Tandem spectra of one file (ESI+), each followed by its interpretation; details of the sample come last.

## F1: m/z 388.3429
101.059=18 C5H9O2+
111.043=21 C6H7O2+
112.047=7
113.131=7
129.055=100 C6H9O3+
130.057=7
147.065=54 C6H11O4+
149.023=14
167.034=6
241.181=23
259.192=30 C14H27O4+ loss of C8H19N
260.192=11
371.317=25 C22H43O4+ loss of NH3
372.319=9
What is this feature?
Likely Di(2-ethylhexyl) adipate, CCCCC(CC)COC(=O)CCCCC(=O)OCC(CC)CCCC (C22H42O4, [M+NH4]+). Class: Fatty Acyls. Eluted at 523 s.
Candidates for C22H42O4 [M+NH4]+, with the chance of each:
- Di(2-ethylhexyl) adipate, CCCCC(CC)COC(=O)CCCCC(=O)OCC(CC)CCCC, p=0.71
- Dioctyl adipate, CCCCCCCCOC(=O)CCCCC(=O)OCCCCCCCC, p=0.13
- bis(6-methylheptyl) hexanedioate, CC(C)CCCCCOC(=O)CCCCC(=O)OCCCCCC(C)C, p=0.03
- bis(2,2,4-trimethylpentyl) hexanedioate, CC(C)CC(C)(C)COC(=O)CCCCC(=O)OCC(C)(C)CC(C)C, p=0.03
- none of these, p=0.10

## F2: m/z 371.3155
101.058=28
111.044=17 C6H7O2+
113.129=12
129.054=100 C6H9O3+
147.065=44 C6H11O4+
241.182=9
244.146=7
259.189=17 C14H27O4+ loss of C8H16
313.118=10
315.134=7
328.138=16
329.152=8
343.176=7
371.310=11
What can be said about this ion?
Best ion formula, uncertain: C22H43O4+. This scan alone may not settle the call. Eluted at 521 s.

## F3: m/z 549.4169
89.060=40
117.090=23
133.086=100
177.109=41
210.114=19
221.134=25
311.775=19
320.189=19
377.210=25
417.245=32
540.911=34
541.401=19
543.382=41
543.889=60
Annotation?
Best ion formula, uncertain: C31H58NaO6+. Another ion of the same compound would help confirm this. Some main peaks are unassigned, so the spectrum may be mixed. Eluted at 517 s.

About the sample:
Organism listed for the study: Homo sapiens
Instrument: maXis
Material: personal beauty product
Method: UPLC-Q-TOF maXis positive mode
Dataset: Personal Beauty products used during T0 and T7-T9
